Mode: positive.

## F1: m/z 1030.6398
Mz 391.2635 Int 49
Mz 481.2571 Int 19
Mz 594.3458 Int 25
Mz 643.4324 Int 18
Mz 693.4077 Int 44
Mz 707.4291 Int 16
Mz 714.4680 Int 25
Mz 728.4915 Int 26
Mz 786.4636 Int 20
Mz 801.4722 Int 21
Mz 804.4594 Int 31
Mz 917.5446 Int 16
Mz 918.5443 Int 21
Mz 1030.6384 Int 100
Ion formula probably C51H89N7NaO13+. Estimated probability 0.58. Retention time: 2.7 min.

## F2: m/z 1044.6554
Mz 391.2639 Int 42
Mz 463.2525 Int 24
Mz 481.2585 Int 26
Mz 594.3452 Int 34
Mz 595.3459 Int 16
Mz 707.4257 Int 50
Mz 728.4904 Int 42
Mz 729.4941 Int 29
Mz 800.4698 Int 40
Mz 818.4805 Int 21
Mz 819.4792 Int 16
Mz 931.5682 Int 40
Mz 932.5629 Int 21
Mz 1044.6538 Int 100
Likely Surfactin B, CC(C)CCCCCCCCC1CC(=O)NC(CCC(=O)O)C(=O)NC(CC(C)C)C(=O)NC(CC(C)C)C(=O)NC(C(C)C)C(=O)NC(CC(=O)O)C(=O)NC(CC(C)C)C(=O)NC(CC(C)C)C(=O)O1 or a close isomer (C52H91N7O13, [M+Na]+). Class: Peptidomimetics. Estimated probability 0.89. Retention time: 2.8 min.
Ranked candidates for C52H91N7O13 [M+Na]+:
CCC(C)C1NC(=O)C(CC(C)C)NC(=O)C(CC(=O)O)NC(=O)C(C(C)C)NC(=O)C(CC(C)C)NC(=O)C(CC(C)C)NC(=O)C(CCC(=O)O)NC(=O)CC(CCCCCCCCC(C)C)OC1=O 0.09
CCC(C)CCCCCCCC1CC(=O)NC(CCC(=O)O)C(=O)NC(CC(C)C)C(=O)NC(CC(C)C)C(=O)NC(C(C)C)C(=O)NC(CC(=O)O)C(=O)NC(CC(C)C)C(=O)NC(CC(C)C)C(=O)O1 0.06
Surfactin B, CC(C)CCCCCCCCC1CC(=O)NC(CCC(=O)O)C(=O)NC(CC(C)C)C(=O)NC(CC(C)C)C(=O)NC(C(C)C)C(=O)NC(CC(=O)O)C(=O)NC(CC(C)C)C(=O)NC(CC(C)C)C(=O)O1 0.04
other 0.81

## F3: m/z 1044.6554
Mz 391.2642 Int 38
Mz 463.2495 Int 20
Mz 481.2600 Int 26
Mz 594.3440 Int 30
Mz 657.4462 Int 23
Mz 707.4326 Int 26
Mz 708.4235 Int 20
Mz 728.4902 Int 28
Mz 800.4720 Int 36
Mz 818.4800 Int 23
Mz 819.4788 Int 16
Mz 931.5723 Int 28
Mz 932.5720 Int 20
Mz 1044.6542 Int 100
Likely Surfactin B, CC(C)CCCCCCCCC1CC(=O)NC(CCC(=O)O)C(=O)NC(CC(C)C)C(=O)NC(CC(C)C)C(=O)NC(C(C)C)C(=O)NC(CC(=O)O)C(=O)NC(CC(C)C)C(=O)NC(CC(C)C)C(=O)O1 or a close isomer (C52H91N7O13, [M+Na]+). Class: Peptidomimetics. Estimated probability 0.90. Retention time: 2.8 min.
Ranked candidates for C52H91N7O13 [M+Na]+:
CCC(C)C1NC(=O)C(CC(C)C)NC(=O)C(CC(=O)O)NC(=O)C(C(C)C)NC(=O)C(CC(C)C)NC(=O)C(CC(C)C)NC(=O)C(CCC(=O)O)NC(=O)CC(CCCCCCCCC(C)C)OC1=O 0.09
CCC(C)CCCCCCCC1CC(=O)NC(CCC(=O)O)C(=O)NC(CC(C)C)C(=O)NC(CC(C)C)C(=O)NC(C(C)C)C(=O)NC(CC(=O)O)C(=O)NC(CC(C)C)C(=O)NC(CC(C)C)C(=O)O1 0.06
Surfactin B, CC(C)CCCCCCCCC1CC(=O)NC(CCC(=O)O)C(=O)NC(CC(C)C)C(=O)NC(CC(C)C)C(=O)NC(C(C)C)C(=O)NC(CC(=O)O)C(=O)NC(CC(C)C)C(=O)NC(CC(C)C)C(=O)O1 0.04
other 0.81

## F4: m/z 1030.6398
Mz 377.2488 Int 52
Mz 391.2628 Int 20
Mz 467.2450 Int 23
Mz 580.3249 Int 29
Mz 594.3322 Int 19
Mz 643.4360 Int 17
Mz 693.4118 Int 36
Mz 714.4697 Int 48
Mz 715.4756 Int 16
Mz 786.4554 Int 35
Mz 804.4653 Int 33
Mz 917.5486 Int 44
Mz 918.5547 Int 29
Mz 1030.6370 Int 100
Tentatively Digyalipopeptide A, CC(C)CCCCCCCCCC1CC(=O)NC(CCC(=O)O)C(=O)NC(C(C)C)C(=O)NC(CC(=O)O)C(=O)NC(CC(C)C)C(=O)NC(C(C)C)C(=O)NC(CC(C)C)C(=O)NC(C(C)C)C(=O)O1 or a related isomer (C51H89N7O13, [M+Na]+). Estimated probability 0.52. Retention time: 2.7 min.

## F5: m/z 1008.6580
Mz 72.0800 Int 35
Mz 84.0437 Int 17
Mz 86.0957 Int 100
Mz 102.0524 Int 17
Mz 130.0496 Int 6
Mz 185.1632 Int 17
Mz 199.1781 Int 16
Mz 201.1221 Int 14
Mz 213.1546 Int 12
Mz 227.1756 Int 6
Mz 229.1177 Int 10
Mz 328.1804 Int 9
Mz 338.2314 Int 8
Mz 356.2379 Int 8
Fragment formulas: 185.1632 C10H21N2O+, 86.0957 C5H12N+, 84.0437 C4H6NO+, 72.0800 C4H10N+. Ion C51H90N7O13+, likely [M+H]+ of C51H89N7O13; structure open. Class: Peptidomimetics. Estimated probability 0.95. Retention time: 2.7 min.
Ranked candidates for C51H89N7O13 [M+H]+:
CC(C)CCCCCCCCC1CC(=O)NC(CCC(=O)O)C(=O)NC(CC(C)C)C(=O)NC(CC(C)C)C(=O)NC(C(C)C)C(=O)NC(CC(=O)O)C(=O)NC(CC(C)C)C(=O)NC(C(C)C)C(=O)O1 0.27
CCCCCCCCCCCC1CC(=O)NC(CCC(=O)O)C(=O)NC(CC(C)C)C(=O)NC(CC(C)C)C(=O)NC(C(C)C)C(=O)NC(CC(=O)O)C(=O)NC(CC(C)C)C(=O)NC(C(C)C)C(=O)O1 (in silico) 0.05
CCC(C)CCCCCCCC1CC(=O)NC(CCC(=O)O)C(=O)NC(CC(C)C)C(=O)NC(CC(C)C)C(=O)NC(C(C)C)C(=O)NC(CC(=O)O)C(=O)NC(CC(C)C)C(=O)NC(C(C)C)C(=O)O1 0.04
other 0.64

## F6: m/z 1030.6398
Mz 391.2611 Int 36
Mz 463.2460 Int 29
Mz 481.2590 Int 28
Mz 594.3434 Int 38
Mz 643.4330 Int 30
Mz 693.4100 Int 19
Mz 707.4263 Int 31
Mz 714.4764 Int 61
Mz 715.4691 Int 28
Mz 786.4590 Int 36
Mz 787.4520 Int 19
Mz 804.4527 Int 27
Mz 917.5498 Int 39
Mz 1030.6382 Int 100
Ion C51H89N7NaO13+, likely [M+Na]+ of C51H89N7O13; structure open. Estimated probability 0.88. Retention time: 2.7 min.
Ranked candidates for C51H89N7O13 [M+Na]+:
Surfactin A, CC(C)CCCCCCCC1CC(=O)NC(CCC(=O)O)C(=O)NC(CC(C)C)C(=O)NC(CC(C)C)C(=O)NC(C(C)C)C(=O)NC(CC(=O)O)C(=O)NC(CC(C)C)C(=O)NC(CC(C)C)C(=O)O1 0.04
CCC(C)C1NC(=O)C(CC(C)C)NC(=O)C(CC(=O)O)NC(=O)C(C(C)C)NC(=O)C(CC(C)C)NC(=O)C(CC(C)C)NC(=O)C(CCC(=O)O)NC(=O)CC(CCCCCCCC(C)C)OC1=O 0.04
Gageostatin C, CCC(C)CC(C)CCCC=CC(=O)NC(CCC(=O)O)C(=O)NC(CC(C)C)C(=O)NC(CC(C)C)C(=O)NC(C(=O)NC(CC(=O)O)C(=O)NC(CC(C)C)C(=O)NC(CC(C)C)C(=O)O)C(C)C 0.03
other 0.89

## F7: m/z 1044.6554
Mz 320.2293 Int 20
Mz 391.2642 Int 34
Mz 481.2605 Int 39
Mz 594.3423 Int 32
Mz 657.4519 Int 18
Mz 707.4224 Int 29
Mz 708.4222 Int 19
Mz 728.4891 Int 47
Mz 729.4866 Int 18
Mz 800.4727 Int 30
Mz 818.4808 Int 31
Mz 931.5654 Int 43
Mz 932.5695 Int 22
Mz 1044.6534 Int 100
Likely Surfactin B, CC(C)CCCCCCCCC1CC(=O)NC(CCC(=O)O)C(=O)NC(CC(C)C)C(=O)NC(CC(C)C)C(=O)NC(C(C)C)C(=O)NC(CC(=O)O)C(=O)NC(CC(C)C)C(=O)NC(CC(C)C)C(=O)O1 or a close isomer (C52H91N7O13, [M+Na]+). Class: Peptidomimetics. Estimated probability 0.84. Retention time: 2.7 min.

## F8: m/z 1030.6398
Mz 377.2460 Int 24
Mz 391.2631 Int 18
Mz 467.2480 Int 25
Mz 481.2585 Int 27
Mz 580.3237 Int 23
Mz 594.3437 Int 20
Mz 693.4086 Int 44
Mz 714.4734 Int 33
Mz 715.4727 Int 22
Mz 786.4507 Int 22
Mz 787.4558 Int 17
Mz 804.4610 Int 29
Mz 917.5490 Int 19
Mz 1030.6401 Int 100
Tentatively Digyalipopeptide A, CC(C)CCCCCCCCCC1CC(=O)NC(CCC(=O)O)C(=O)NC(C(C)C)C(=O)NC(CC(=O)O)C(=O)NC(CC(C)C)C(=O)NC(C(C)C)C(=O)NC(CC(C)C)C(=O)NC(C(C)C)C(=O)O1 or a related isomer (C51H89N7O13, [M+Na]+). Estimated probability 0.52. Retention time: 2.7 min.

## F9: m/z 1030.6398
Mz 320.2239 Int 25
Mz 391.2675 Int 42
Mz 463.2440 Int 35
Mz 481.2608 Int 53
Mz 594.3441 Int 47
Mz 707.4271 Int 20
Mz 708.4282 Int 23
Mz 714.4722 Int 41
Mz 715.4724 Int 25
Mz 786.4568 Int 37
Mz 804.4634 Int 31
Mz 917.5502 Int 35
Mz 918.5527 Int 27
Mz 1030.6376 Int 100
Ion formula probably C51H89N7NaO13+. Class: Peptidomimetics. Estimated probability 0.60. Retention time: 2.7 min.

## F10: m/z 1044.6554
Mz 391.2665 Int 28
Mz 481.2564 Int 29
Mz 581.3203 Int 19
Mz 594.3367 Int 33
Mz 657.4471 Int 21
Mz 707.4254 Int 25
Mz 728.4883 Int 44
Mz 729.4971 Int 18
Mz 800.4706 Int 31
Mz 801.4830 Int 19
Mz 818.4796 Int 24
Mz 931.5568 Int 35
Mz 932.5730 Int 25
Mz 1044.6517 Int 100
Likely Surfactin B, CC(C)CCCCCCCCC1CC(=O)NC(CCC(=O)O)C(=O)NC(CC(C)C)C(=O)NC(CC(C)C)C(=O)NC(C(C)C)C(=O)NC(CC(=O)O)C(=O)NC(CC(C)C)C(=O)NC(CC(C)C)C(=O)O1 or a close isomer (C52H91N7O13, [M+Na]+). Class: Peptidomimetics. Estimated probability 0.87. Retention time: 2.8 min.
Ranked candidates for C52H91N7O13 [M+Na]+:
CCC(C)C1NC(=O)C(CC(C)C)NC(=O)C(CC(=O)O)NC(=O)C(C(C)C)NC(=O)C(CC(C)C)NC(=O)C(CC(C)C)NC(=O)C(CCC(=O)O)NC(=O)CC(CCCCCCCCC(C)C)OC1=O 0.09
CCC(C)CCCCCCCC1CC(=O)NC(CCC(=O)O)C(=O)NC(CC(C)C)C(=O)NC(CC(C)C)C(=O)NC(C(C)C)C(=O)NC(CC(=O)O)C(=O)NC(CC(C)C)C(=O)NC(CC(C)C)C(=O)O1 0.06
Surfactin B, CC(C)CCCCCCCCC1CC(=O)NC(CCC(=O)O)C(=O)NC(CC(C)C)C(=O)NC(CC(C)C)C(=O)NC(C(C)C)C(=O)NC(CC(=O)O)C(=O)NC(CC(C)C)C(=O)NC(CC(C)C)C(=O)O1 0.04
other 0.81

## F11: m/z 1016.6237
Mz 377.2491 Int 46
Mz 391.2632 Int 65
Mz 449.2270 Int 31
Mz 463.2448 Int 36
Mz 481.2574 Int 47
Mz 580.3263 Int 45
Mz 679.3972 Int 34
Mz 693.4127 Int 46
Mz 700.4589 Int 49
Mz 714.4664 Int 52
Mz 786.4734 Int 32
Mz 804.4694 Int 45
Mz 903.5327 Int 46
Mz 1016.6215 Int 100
Ion C50H87N7NaO13+, likely [M+Na]+ of C50H87N7O13; structure open. Class: Peptidomimetics. This scan alone may not settle the call. Estimated probability 0.85. Retention time: 2.7 min.

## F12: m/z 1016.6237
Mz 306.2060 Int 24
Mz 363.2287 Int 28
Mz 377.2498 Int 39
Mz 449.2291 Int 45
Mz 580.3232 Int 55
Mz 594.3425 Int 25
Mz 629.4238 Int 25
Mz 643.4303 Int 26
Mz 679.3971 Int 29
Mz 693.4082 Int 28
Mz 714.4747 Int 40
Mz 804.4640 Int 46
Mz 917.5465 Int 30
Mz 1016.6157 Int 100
Ion C50H87N7NaO13+, likely [M+Na]+ of C50H87N7O13; structure open. Class: Peptidomimetics. This scan alone may not settle the call. Estimated probability 0.85. Retention time: 2.7 min.

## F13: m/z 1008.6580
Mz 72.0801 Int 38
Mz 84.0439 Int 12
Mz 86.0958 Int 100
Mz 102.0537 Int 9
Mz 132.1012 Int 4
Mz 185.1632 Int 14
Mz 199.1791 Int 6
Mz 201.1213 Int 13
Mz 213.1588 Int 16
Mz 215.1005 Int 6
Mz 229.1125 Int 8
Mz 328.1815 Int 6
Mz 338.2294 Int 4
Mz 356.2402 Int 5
Ion C51H90N7O13+, likely [M+H]+ of C51H89N7O13; structure open. Class: Peptidomimetics. Estimated probability 0.95. Retention time: 2.7 min.
Ranked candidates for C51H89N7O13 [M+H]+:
CC(C)CCCCCCCCC1CC(=O)NC(CCC(=O)O)C(=O)NC(CC(C)C)C(=O)NC(CC(C)C)C(=O)NC(C(C)C)C(=O)NC(CC(=O)O)C(=O)NC(CC(C)C)C(=O)NC(C(C)C)C(=O)O1 0.27
CCCCCCCCCCCC1CC(=O)NC(CCC(=O)O)C(=O)NC(CC(C)C)C(=O)NC(CC(C)C)C(=O)NC(C(C)C)C(=O)NC(CC(=O)O)C(=O)NC(CC(C)C)C(=O)NC(C(C)C)C(=O)O1 (in silico) 0.05
CCC(C)CCCCCCCC1CC(=O)NC(CCC(=O)O)C(=O)NC(CC(C)C)C(=O)NC(CC(C)C)C(=O)NC(C(C)C)C(=O)NC(CC(=O)O)C(=O)NC(CC(C)C)C(=O)NC(C(C)C)C(=O)O1 0.04
other 0.64

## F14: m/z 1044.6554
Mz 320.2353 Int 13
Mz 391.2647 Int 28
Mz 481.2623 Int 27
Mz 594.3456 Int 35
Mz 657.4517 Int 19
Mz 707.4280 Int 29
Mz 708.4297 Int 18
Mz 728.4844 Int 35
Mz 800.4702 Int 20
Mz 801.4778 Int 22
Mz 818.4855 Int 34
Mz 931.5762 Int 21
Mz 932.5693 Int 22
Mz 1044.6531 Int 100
Likely Surfactin B, CC(C)CCCCCCCCC1CC(=O)NC(CCC(=O)O)C(=O)NC(CC(C)C)C(=O)NC(CC(C)C)C(=O)NC(C(C)C)C(=O)NC(CC(=O)O)C(=O)NC(CC(C)C)C(=O)NC(CC(C)C)C(=O)O1 or a close isomer (C52H91N7O13, [M+Na]+). Class: Peptidomimetics. Estimated probability 0.83. Retention time: 2.8 min.

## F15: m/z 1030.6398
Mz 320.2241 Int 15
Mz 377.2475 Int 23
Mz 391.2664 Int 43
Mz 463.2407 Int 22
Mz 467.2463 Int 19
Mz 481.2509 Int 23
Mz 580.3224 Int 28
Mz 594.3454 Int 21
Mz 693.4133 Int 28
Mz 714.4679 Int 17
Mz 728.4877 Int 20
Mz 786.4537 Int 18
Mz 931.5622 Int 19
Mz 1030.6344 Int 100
Ion formula probably C51H89N7NaO13+. Estimated probability 0.58. Retention time: 2.8 min.

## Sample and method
Organism or sample type: Antarctic bacteria
Mass spectrometer: Agilent QTOF
Study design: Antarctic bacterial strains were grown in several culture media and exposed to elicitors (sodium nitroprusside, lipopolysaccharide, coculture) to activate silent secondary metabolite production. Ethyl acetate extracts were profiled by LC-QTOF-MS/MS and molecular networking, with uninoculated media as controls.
This injection: medium: ISP4
Study: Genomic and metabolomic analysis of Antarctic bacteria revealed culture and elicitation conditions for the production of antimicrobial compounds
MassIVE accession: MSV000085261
